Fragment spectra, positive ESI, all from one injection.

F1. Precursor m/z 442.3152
135.1168 100
151.1122 25
153.0906 23 C9H13O2+
107.0863 19 C8H11+
149.0963 17
121.1009 15
93.0702 15 C7H9+
139.1111 13 C9H15O+
109.1016 13 C8H13+
133.1009 12
123.1162 12
325.2151 11 C22H29O2+
153.1262 11
136.1195 8
125.0961 8 C8H13O+
303.2352 7
95.0858 7 C7H11+
119.0844 6 C9H11+
171.1037 6
161.1348 5
167.1045 5
159.1169 5 C12H15+
285.2174 5
123.0782 5
81.0710 5
385.2390 5
185.1315 5 C14H17+
147.1189 4
Interpretation: Ion C24H44NO6+, likely [M+NH4]+ of C24H40O6; structure open. Eluted at 417 s.

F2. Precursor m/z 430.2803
135.1166 100
136.1202 13
107.0855 11 C8H11+
93.0696 7 C7H9+
95.0489 6 C6H7O+
151.1112 5
Interpretation: Ion C22H40NO7+, likely [M+NH4]+ of C22H36O7; structure open. Class: Prenol lipids. Eluted at 418 s.

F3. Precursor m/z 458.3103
135.1162 100
341.2093 36 C22H29O3+
153.1270 22
167.1055 22 C10H15O2+
107.0860 20 C8H11+
149.0949 15
151.1123 14
401.2300 13
93.0697 12 C7H9+
136.1196 12
339.1939 11
133.1002 11
109.0643 9 C7H9O+
121.1014 9
123.1168 8
123.0819 7
109.1006 6 C8H13+
342.2126 6
125.0953 6 C8H13O+
119.0852 5 C9H11+
153.0913 5 C9H13O2+
145.0999 5
137.0956 4 C9H13O+
95.0494 4 C6H7O+
154.1304 4
183.1004 4 C10H15O3+
165.0917 4 C10H13O2+
Interpretation: Ion C24H44NO7+, likely [M+NH4]+ of C24H40O7; structure open. Eluted at 418 s.

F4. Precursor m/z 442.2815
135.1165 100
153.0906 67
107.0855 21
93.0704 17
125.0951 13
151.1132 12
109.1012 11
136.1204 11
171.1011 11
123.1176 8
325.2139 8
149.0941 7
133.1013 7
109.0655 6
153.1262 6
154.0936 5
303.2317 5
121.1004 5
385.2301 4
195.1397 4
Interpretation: Candidate ion formulas, none certain: C23H40NO7+ (78% of fragment height). Small ions: 109.1012 C8H13+, 109.0655 C7H9O+, 107.0855 C8H11+, 93.0704 C7H9+. Eluted at 418 s.

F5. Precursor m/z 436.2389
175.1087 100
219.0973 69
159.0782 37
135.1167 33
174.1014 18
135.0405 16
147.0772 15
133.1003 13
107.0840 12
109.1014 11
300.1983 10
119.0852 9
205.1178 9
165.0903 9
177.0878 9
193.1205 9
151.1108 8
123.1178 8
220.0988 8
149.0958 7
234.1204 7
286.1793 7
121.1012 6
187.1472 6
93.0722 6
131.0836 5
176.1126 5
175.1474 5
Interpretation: Small ions: 119.0852 C9H11+, 109.1014 C8H13+. Eluted at 420 s.

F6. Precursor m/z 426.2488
135.1164 100
107.0851 24 C8H11+
93.0696 16 C7H9+
151.1116 8
183.1005 7 C10H15O3+
136.1194 7
95.0500 6
123.1159 6
165.0904 5 C10H13O2+
137.0956 4 C9H13O+
121.0995 4
Interpretation: Tentative composition C22H36NO7+. Eluted at 420 s.

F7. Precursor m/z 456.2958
135.1165 100
167.1063 28 C10H15O2+
93.0701 19 C7H9+
107.0857 18 C8H11+
139.1111 17 C9H15O+
121.1010 15
136.1199 13
153.1267 13
149.0957 12
207.0984 11
109.0645 8 C7H9O+
341.2076 8
185.1179 7 C10H17O3+
151.1107 5
123.1176 5
183.1024 4 C10H15O3+
Interpretation: Ion C24H42NO7+, likely [M+NH4]+ of C24H38O7; structure open. Eluted at 424 s.

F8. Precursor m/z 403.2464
343.2240 100 C20H32NaO3+ loss of C2H4O2
344.2280 23
345.2377 20 C20H34NaO3+ loss of C2H2O2
135.1163 19
107.0843 10
341.2095 10
133.1009 9
403.2412 6 precursor
145.1003 6 C11H13+
109.1011 5 C8H13+
121.1019 5
149.0957 5
153.1233 5
123.1173 5
207.0995 5 C10H16NaO3+
105.0693 4 C8H9+
401.3034 4
93.0710 4
151.1119 4
189.1645 4 C14H21+
193.1176 4
Interpretation: Ion C22H36NaO5+, likely [M+Na]+ of C22H36O5; structure open. Class: Prenol lipids. Eluted at 425 s.

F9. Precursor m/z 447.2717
327.2288 100 C20H32NaO2+
325.2136 38 C20H30NaO2+
328.2328 25
135.1171 17
387.2509 16 C22H36NaO4+ loss of C2H4O2
385.2373 13
191.1048 10 C10H16NaO2+
326.2183 9
445.2588 7
107.0862 6 C8H11+
447.2717 5 precursor
445.2902 5
136.1174 4
362.2681 4
123.1163 4
Interpretation: Ion C24H40NaO6+, likely [M+Na]+ of C24H40O6; structure open. Class: Prenol lipids. Eluted at 431 s.

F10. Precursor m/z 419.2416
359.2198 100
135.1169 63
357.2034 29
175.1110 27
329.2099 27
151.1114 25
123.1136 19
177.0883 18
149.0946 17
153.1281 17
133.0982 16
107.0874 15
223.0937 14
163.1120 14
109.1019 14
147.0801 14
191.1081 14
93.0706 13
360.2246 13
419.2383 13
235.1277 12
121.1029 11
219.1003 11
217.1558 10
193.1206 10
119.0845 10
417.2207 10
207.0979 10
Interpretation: Precursor loses C2H4O2 to 359.2198. Small ions: 163.1120 C11H15O+, 119.0845 C9H11+, 109.1019 C8H13+, 93.0706 C7H9+. Eluted at 432 s.

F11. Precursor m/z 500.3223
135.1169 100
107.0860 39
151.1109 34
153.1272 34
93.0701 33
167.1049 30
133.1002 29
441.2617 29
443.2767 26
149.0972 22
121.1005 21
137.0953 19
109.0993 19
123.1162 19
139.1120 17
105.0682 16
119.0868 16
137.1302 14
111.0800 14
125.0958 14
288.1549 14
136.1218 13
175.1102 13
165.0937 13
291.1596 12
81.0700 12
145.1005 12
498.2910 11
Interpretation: Small ions: 145.1005 C11H13+, 139.1120 C9H15O+, 107.0860 C8H11+, 93.0701 C7H9+, 81.0700 C6H9+. Eluted at 438 s.

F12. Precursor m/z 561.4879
561.4882 100 precursor
135.1163 51
499.3054 20
501.3133 19
503.3321 15
123.1171 15
559.3156 15
109.1002 13 C8H13+
153.1275 12
151.1122 11
173.1344 10
543.4800 10
133.1015 10
95.0859 9 C7H11+
125.0960 9 C8H13O+
149.0966 9
307.2634 8 C20H35O2+
107.0837 8
81.0703 8 C6H9+
159.1165 8 C12H15+
167.1052 8
147.1163 7 C11H15+
165.0903 7 C10H13O2+
503.2939 7
351.2172 7
419.3908 7
347.1845 7
463.3780 7 C29H51O4+ loss of C7H14
Interpretation: Tentative composition C36H65O4+. Eluted at 445 s.

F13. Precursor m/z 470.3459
135.1170 100
153.1275 47
93.0695 43 C7H9+
107.0862 33 C8H11+
151.1100 24
411.2504 23
109.1018 17 C8H13+
167.1077 17
109.0651 16 C7H9O+
236.1503 15 C10H22NO5+
413.2700 15
149.0967 14
123.1158 13
133.1001 12
121.0999 12
136.1204 12
105.0701 11 C8H9+
177.0925 10
147.1151 10
145.1003 9 C11H13+
123.0806 9
137.0952 8 C9H13O+
119.0862 8 C9H11+
139.1110 8 C9H15O+
221.1146 7
153.0906 7 C9H13O2+
111.0806 7 C7H11O+
163.1078 7
Interpretation: Ion C26H48NO6+, likely [M+NH4]+ of C26H44O6; structure open. Eluted at 445 s.

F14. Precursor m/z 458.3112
135.1166 100
107.0854 21 C8H11+
151.1120 14
136.1199 12
153.1274 8
93.0698 7 C7H9+
123.1162 5
109.1009 5 C8H13+
95.0494 5 C6H7O+
191.1057 5 C12H15O2+
109.0640 4 C7H9O+
Interpretation: Ion C24H44NO7+, likely [M+NH4]+ of C24H40O7; structure open. Eluted at 459 s.

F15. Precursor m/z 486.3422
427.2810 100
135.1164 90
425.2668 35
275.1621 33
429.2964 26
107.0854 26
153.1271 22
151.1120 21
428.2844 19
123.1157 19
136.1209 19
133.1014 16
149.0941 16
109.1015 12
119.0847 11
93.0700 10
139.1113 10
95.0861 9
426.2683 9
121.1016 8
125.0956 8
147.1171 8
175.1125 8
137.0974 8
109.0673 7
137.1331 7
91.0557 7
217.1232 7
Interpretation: Ion C26H48NO7+, likely [M+NH4]+ of C26H44O7; structure open. Much of the strong signal is not assigned to this ion. Eluted at 459 s.

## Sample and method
Source given for the study: food metagenome
Acquired on: maXis
Sample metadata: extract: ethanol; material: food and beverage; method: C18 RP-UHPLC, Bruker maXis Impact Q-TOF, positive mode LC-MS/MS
Dataset: Global Foodomics dataset 3500
